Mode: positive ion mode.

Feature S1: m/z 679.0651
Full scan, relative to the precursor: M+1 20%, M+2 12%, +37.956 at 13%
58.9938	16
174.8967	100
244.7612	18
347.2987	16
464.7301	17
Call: Likely inorganic or metal-containing ion. Confidence 0.65. Retention time: 408 s. Energy setting: 35.

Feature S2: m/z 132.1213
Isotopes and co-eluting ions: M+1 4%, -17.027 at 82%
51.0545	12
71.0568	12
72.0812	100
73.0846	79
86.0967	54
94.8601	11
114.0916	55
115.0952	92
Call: C6H14N2O, seen as [M+H]+; assigned to N-acetylputrescine, CC(=O)NCCCCN. What was isolated is the M+1 isotope of that ion. Confidence 0.93. Retention time: 409 s. Energy setting: 35.

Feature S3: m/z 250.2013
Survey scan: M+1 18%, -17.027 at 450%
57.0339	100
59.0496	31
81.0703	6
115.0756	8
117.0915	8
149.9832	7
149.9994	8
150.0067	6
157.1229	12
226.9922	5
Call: Ion formula probably C12H28NO4+. Confidence 0.67. Retention time: 400 s. Energy setting: 35.
Ranked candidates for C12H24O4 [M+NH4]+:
  C=CCOCC(C)OCC(C)OCC(C)O (31%)
  2-[2-(2-prop-2-enoxypropoxy)propoxy]propan-1-ol, C=CCOC(C)COC(C)COC(C)CO (5%)
  other (64%)
Peak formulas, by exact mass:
  57.0339 = C3H5O+
  59.0496 = C3H7O+
  81.0703 = C6H9+
  115.0756 = C6H11O2+
  117.0915 = C6H13O2+
  157.1229 = C9H17O2+

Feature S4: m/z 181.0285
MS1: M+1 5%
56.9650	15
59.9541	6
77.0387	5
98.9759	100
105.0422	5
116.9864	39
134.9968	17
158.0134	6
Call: Likely inorganic or metal-containing ion. Confidence 0.80. Retention time: 400 s. Energy setting: 35.

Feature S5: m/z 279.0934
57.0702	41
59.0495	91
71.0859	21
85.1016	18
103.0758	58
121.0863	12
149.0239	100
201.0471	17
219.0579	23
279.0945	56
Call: Ion formula probably C18H16OP+. The spectrum may be mixed. Retention time: 401 s. Energy setting: 35.

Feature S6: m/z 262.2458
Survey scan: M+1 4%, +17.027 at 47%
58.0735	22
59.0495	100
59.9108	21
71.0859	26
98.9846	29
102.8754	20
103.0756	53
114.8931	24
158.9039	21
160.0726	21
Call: Tentatively 1-[2-(2-methoxyethoxy)ethoxy]decane, CCCCCCCCCCOCCOCCOC or a related isomer (C15H32O3, [M+H]+). What was isolated is the M+1 isotope of that ion. Confidence 0.54. Retention time: 397 s. Energy setting: 35.

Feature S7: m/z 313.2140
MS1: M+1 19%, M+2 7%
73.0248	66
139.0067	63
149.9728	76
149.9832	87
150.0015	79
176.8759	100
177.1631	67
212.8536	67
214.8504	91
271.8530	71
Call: Composition C16H34KO3+; not identified further. This ion alone may not settle the call. Much of the strong signal is not assigned to this ion. Retention time: 407 s. Energy setting: 35.

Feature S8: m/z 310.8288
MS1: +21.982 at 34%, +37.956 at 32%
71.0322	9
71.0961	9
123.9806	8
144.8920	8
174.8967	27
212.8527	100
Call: Likely inorganic or metal-containing ion. This scan alone may not settle the call. Confidence 0.78. Retention time: 410 s. Energy setting: 35.

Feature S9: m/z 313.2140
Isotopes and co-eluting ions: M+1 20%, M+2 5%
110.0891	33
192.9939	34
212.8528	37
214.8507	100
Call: Composition C16H34KO3+; not identified further. This ion alone may not settle the call. Much of the strong signal is not assigned to this ion. Retention time: 399 s. Energy setting: 35.

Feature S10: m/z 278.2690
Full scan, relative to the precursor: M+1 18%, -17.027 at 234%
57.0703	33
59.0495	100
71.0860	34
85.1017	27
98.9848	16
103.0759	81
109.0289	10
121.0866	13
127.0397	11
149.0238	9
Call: Tentatively 1-[2-(2-methoxyethoxy)ethoxy]decane, CCCCCCCCCCOCCOCCOC or a related isomer (C15H32O3, [M+NH4]+). Class: Organooxygen compounds. Confidence 0.51. Retention time: 411 s. Energy setting: 35.
Ranked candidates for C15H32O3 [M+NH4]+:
  1-[2-(2-methoxyethoxy)ethoxy]decane, CCCCCCCCCCOCCOCCOC (51%)
  2-(1-decoxypropan-2-yloxy)ethanol, CCCCCCCCCCOCC(C)OCCO (4%)
  other (45%)
Peak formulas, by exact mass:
  57.0703 = C4H9+
  59.0495 = C3H7O+
  71.0860 = C5H11+
  85.1017 = C6H13+
  103.0759 = C5H11O2+
  121.0866 = C5H13O3+

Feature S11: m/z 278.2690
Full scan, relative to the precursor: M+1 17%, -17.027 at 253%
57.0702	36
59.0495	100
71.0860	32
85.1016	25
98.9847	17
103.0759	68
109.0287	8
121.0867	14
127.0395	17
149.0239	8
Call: Tentatively 1-[2-(2-methoxyethoxy)ethoxy]decane, CCCCCCCCCCOCCOCCOC or a related isomer (C15H32O3, [M+NH4]+). Confidence 0.51. Retention time: 406 s. Energy setting: 35.
Ranked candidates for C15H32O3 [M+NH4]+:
  1-[2-(2-methoxyethoxy)ethoxy]decane, CCCCCCCCCCOCCOCCOC (51%)
  2-(1-decoxypropan-2-yloxy)ethanol, CCCCCCCCCCOCC(C)OCCO (4%)
  other (45%)
Peak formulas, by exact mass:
  57.0702 = C4H9+
  59.0495 = C3H7O+
  71.0860 = C5H11+
  85.1016 = C6H13+
  103.0759 = C5H11O2+
  121.0867 = C5H13O3+

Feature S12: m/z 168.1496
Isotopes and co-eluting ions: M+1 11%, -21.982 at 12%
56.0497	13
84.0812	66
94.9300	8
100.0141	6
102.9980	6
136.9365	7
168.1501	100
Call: C9H18N3+; most likely C9H17N3 as [M+H]+. No structure assigned. Confidence 0.78. Retention time: 409 s. Energy setting: 35.
Peak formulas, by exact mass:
  56.0497 = C3H6N+
  84.0812 = C5H10N+
  168.1501 = C9H18N3+ precursor

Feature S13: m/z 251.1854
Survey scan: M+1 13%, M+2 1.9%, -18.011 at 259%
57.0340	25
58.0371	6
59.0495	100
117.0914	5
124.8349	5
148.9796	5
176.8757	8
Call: [M+H]+ of C12H26O5; best candidate, uncertain: Tetrapropylene glycol, CC(O)COC(C)COC(C)COC(C)CO. Confidence 0.53. Retention time: 410 s. Energy setting: 35.
Ranked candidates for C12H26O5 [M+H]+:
  Tetrapropylene glycol, CC(O)COC(C)COC(C)COC(C)CO (53%)
  CC(O)COC(C)COCC(C)OCC(C)O (6%)
  1-[2-[2-(2-hydroxypropoxy)propoxy]propoxy]propan-2-ol, CC(O)COCC(C)OCC(C)OCC(C)O (5%)
  CC(O)COCC(C)OC(C)COCC(C)O (5%)
  3-[3-[3-(3-hydroxypropoxy)propoxy]propoxy]propan-1-ol, OCCCOCCCOCCCOCCCO (5%)
  other (26%)
Peak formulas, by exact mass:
  57.0340 = C3H5O+
  59.0495 = C3H7O+
  117.0914 = C6H13O2+

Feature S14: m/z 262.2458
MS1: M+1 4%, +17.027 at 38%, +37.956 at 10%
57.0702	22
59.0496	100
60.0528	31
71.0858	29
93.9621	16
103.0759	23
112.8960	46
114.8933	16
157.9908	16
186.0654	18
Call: Tentatively 1-[2-(2-methoxyethoxy)ethoxy]decane, CCCCCCCCCCOCCOCCOC or a related isomer (C15H32O3, [M+H]+). What was isolated is the M+1 isotope of that ion. Confidence 0.56. Retention time: 413 s. Energy setting: 35.

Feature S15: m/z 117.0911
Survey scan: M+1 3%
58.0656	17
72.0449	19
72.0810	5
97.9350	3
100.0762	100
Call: C6H13O2+; most likely C6H12O2 as [M+H]+. No structure assigned. Much of the strong signal is not assigned to this ion. Retention time: 405 s. Energy setting: 35.

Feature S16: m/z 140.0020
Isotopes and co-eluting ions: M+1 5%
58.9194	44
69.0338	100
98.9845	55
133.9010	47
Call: Likely inorganic or metal-containing ion. Confidence 0.65. Retention time: 410 s. Energy setting: 35.

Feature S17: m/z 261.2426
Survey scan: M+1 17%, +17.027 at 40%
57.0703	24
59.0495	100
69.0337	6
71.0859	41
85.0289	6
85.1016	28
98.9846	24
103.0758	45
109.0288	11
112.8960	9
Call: Tentatively 1-[2-(2-methoxyethoxy)ethoxy]decane, CCCCCCCCCCOCCOCCOC or a related isomer (C15H32O3, [M+H]+). Confidence 0.62. Retention time: 412 s. Energy setting: 35.
Ranked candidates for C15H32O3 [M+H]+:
  1-[2-(2-methoxyethoxy)ethoxy]decane, CCCCCCCCCCOCCOCCOC (62%)
  other (38%)
Peak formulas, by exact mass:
  57.0703 = C4H9+
  59.0495 = C3H7O+
  69.0337 = C4H5O+
  71.0859 = C5H11+
  85.1016 = C6H13+
  103.0758 = C5H11O2+

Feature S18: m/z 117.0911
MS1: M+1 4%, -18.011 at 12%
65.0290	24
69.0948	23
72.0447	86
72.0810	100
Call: Composition C6H13O2+; not identified further. May be an in-source fragment. Much of the strong signal is not assigned to this ion. Retention time: 399 s. Energy setting: 35.

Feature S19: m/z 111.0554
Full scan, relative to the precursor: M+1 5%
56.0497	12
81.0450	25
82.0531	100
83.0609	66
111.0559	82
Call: [M+H]+ of C5H6N2O, probably Imidazole-4-acetaldehyde, O=CCc1c[nH]cn1. Confidence 0.82. Retention time: 399 s. Energy setting: 35.
Ranked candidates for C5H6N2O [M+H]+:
  Imidazole-4-acetaldehyde, O=CCc1c[nH]cn1 (82%)
  other (18%)
Peak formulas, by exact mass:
  56.0497 = C3H6N+
  81.0450 = C4H5N2+
  83.0609 = C4H7N2+
  111.0559 = C5H7N2O+ precursor

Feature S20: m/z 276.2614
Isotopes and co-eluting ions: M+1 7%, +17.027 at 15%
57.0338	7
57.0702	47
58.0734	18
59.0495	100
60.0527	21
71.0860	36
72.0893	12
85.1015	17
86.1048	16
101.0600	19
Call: C16H35O3+; most likely C16H34O3 as [M+H]+. No structure assigned. What was isolated is the M+1 isotope of that ion. Confidence 0.90. Retention time: 406 s. Energy setting: 35.

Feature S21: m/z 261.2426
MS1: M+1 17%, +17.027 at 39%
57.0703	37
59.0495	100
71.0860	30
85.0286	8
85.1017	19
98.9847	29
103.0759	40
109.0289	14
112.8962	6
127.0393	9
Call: Tentatively 1-[2-(2-methoxyethoxy)ethoxy]decane, CCCCCCCCCCOCCOCCOC or a related isomer (C15H32O3, [M+H]+). Confidence 0.63. Retention time: 406 s. Energy setting: 35.
Ranked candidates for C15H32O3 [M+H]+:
  1-[2-(2-methoxyethoxy)ethoxy]decane, CCCCCCCCCCOCCOCCOC (63%)
  other (37%)
Peak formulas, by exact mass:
  57.0703 = C4H9+
  59.0495 = C3H7O+
  71.0860 = C5H11+
  85.1017 = C6H13+
  103.0759 = C5H11O2+

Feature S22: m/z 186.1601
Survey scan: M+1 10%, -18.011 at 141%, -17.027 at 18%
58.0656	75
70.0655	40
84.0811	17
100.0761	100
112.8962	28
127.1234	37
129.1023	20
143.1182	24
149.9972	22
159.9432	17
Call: C9H20N3O+; most likely C9H19N3O as [M+H]+. No structure assigned. Confidence 0.75. Retention time: 408 s. Energy setting: 35.
Peak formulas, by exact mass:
  58.0656 = C3H8N+
  70.0655 = C4H8N+
  84.0811 = C5H10N+
  100.0761 = C5H10NO+
  127.1234 = C7H15N2+
  129.1023 = C6H13N2O+
  143.1182 = C7H15N2O+

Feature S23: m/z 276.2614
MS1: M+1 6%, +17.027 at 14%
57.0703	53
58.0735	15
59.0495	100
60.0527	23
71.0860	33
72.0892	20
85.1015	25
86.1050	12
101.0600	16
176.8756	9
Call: C16H35O3+; most likely C16H34O3 as [M+H]+. No structure assigned. What was isolated is the M+1 isotope of that ion. Confidence 0.91. Retention time: 411 s. Energy setting: 35.

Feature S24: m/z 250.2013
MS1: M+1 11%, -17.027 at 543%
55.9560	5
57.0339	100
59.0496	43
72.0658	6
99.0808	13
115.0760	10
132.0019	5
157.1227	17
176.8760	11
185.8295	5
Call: Ion formula probably C12H28NO4+. Confidence 0.67. Retention time: 412 s. Energy setting: 35.
Ranked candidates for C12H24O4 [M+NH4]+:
  C=CCOCC(C)OCC(C)OCC(C)O (31%)
  2-[2-(2-prop-2-enoxypropoxy)propoxy]propan-1-ol, C=CCOC(C)COC(C)COC(C)CO (5%)
  other (64%)
Peak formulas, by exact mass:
  57.0339 = C3H5O+
  59.0496 = C3H7O+
  99.0808 = C6H11O+
  115.0760 = C6H11O2+
  157.1227 = C9H17O2+

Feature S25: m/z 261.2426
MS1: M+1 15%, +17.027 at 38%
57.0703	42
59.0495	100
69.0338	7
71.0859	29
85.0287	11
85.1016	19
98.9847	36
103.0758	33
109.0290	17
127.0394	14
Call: Tentatively 1-[2-(2-methoxyethoxy)ethoxy]decane, CCCCCCCCCCOCCOCCOC or a related isomer (C15H32O3, [M+H]+). Confidence 0.63. Retention time: 400 s. Energy setting: 35.
Ranked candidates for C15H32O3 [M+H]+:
  1-[2-(2-methoxyethoxy)ethoxy]decane, CCCCCCCCCCOCCOCCOC (63%)
  other (37%)
Peak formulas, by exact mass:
  57.0703 = C4H9+
  59.0495 = C3H7O+
  69.0338 = C4H5O+
  71.0859 = C5H11+
  85.1016 = C6H13+
  103.0758 = C5H11O2+

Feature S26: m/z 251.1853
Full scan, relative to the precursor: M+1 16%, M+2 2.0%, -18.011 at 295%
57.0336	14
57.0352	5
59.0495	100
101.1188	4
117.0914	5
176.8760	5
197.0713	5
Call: [M+H]+ of C12H26O5; best candidate, uncertain: Tetrapropylene glycol, CC(O)COC(C)COC(C)COC(C)CO. Class: Organooxygen compounds. Confidence 0.53. Retention time: 404 s. Energy setting: 35.
Ranked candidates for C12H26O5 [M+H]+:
  Tetrapropylene glycol, CC(O)COC(C)COC(C)COC(C)CO (53%)
  CC(O)COC(C)COCC(C)OCC(C)O (6%)
  1-[2-[2-(2-hydroxypropoxy)propoxy]propoxy]propan-2-ol, CC(O)COCC(C)OCC(C)OCC(C)O (5%)
  CC(O)COCC(C)OC(C)COCC(C)O (5%)
  3-[3-[3-(3-hydroxypropoxy)propoxy]propoxy]propan-1-ol, OCCCOCCCOCCCOCCCO (5%)
  other (26%)
Peak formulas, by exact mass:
  57.0336 = C3H5O+
  59.0495 = C3H7O+
  117.0914 = C6H13O2+

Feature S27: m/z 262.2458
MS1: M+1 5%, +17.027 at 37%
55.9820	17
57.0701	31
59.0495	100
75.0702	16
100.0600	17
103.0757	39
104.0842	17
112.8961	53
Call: Tentatively 1-[2-(2-methoxyethoxy)ethoxy]decane, CCCCCCCCCCOCCOCCOC or a related isomer (C15H32O3, [M+H]+). What was isolated is the M+1 isotope of that ion. Confidence 0.57. Retention time: 408 s. Energy setting: 35.

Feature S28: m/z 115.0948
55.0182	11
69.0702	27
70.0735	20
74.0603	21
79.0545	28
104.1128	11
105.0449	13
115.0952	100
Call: [M+H]+ of C6H11NO; best candidate, uncertain: Caprolactam, OC1=NCCCCC1. What was isolated is the M+1 isotope of that ion. Confidence 0.68. The spectrum may be mixed. Retention time: 410 s. Energy setting: 35.

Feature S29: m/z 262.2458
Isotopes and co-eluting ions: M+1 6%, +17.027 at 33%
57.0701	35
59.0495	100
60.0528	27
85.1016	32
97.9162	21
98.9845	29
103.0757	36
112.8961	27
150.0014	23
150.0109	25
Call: Composition C15H33O3+; not identified further. What was isolated is the M+1 isotope of that ion. Retention time: 403 s. Energy setting: 35.

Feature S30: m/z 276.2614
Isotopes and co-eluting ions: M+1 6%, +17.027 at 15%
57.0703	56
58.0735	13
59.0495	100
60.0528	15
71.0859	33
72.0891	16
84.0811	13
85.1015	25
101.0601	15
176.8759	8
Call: No confident match or formula. Retention time: 401 s. Energy setting: 35.

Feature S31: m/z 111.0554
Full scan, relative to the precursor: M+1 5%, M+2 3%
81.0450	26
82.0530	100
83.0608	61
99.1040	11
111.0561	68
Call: [M+H]+ of C5H6N2O, probably Imidazole-4-acetaldehyde, O=CCc1c[nH]cn1. Class: Azoles. Confidence 0.82. Retention time: 406 s. Energy setting: 35.
Ranked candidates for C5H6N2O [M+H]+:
  Imidazole-4-acetaldehyde, O=CCc1c[nH]cn1 (82%)
  other (18%)
Peak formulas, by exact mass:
  81.0450 = C4H5N2+
  83.0608 = C4H7N2+
  111.0561 = C5H7N2O+ precursor

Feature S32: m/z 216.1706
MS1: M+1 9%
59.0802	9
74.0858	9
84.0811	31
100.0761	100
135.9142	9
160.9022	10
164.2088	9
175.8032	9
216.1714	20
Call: Composition C10H22N3O2+; not identified further. This scan alone may not settle the call. Confidence 0.98. Retention time: 407 s. Energy setting: 35.
Peak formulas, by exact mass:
  84.0811 = C5H10N+
  100.0761 = C5H10NO+
  216.1714 = C10H22N3O2+ precursor

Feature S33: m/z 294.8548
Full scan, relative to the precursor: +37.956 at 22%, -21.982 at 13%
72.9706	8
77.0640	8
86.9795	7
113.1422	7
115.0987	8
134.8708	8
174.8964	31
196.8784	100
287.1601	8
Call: Likely inorganic or metal-containing ion. Confidence 0.65. Retention time: 397 s. Energy setting: 35.

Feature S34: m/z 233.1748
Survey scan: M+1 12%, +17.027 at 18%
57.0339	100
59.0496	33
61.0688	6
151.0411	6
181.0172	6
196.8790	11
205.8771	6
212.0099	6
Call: Composition C12H25O4+; not identified further. This scan alone may not settle the call. Confidence 0.96. Retention time: 411 s. Energy setting: 35.
Peak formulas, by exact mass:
  57.0339 = C3H5O+
  59.0496 = C3H7O+

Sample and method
Organism: Vibrio cholerae
Mass spectrometer: Thermo Fusion Orbitrap
Method: hilic pos
Material: bacterial cells
Strain: N16961 background
Sample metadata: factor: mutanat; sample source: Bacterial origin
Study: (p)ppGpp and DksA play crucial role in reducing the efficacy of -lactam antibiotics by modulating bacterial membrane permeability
